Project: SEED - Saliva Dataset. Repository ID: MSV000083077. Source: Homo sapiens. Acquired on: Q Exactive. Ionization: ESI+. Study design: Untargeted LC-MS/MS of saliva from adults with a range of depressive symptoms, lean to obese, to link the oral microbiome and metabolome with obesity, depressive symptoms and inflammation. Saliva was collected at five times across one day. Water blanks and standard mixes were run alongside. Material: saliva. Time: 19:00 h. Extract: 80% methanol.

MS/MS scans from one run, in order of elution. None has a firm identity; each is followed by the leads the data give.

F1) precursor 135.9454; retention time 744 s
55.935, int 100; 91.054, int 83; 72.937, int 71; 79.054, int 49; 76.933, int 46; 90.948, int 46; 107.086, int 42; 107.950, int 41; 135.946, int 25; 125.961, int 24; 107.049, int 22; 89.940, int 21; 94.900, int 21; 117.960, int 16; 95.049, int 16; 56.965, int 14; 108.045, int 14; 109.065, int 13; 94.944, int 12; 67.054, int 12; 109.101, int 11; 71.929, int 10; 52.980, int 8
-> Reads as inorganic or metal-containing ion.

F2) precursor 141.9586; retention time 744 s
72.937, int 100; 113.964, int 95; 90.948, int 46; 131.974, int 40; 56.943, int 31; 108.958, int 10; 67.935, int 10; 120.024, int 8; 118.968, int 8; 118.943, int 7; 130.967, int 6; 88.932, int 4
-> Reads as inorganic or metal-containing ion.

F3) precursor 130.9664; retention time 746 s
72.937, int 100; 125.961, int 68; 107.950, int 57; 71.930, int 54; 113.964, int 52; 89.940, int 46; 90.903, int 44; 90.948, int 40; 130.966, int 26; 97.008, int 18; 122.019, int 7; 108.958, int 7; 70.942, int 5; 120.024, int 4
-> Reads as inorganic or metal-containing ion.

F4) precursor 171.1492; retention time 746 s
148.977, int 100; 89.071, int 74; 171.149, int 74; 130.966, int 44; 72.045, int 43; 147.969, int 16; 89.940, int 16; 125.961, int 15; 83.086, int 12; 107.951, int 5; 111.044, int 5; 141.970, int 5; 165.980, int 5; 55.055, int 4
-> Ion formula probably C9H19N2O+.

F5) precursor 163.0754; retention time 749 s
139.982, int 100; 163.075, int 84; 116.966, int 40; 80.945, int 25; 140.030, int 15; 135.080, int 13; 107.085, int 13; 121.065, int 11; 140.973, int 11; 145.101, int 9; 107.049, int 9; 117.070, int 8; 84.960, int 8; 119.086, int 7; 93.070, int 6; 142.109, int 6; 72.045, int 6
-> Ion formula probably C10H11O2+.

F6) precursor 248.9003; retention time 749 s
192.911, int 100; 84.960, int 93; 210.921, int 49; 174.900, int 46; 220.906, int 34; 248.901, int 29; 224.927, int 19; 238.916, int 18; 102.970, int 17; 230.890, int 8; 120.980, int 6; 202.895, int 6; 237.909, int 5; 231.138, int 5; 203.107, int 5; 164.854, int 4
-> Reads as inorganic or metal-containing ion.
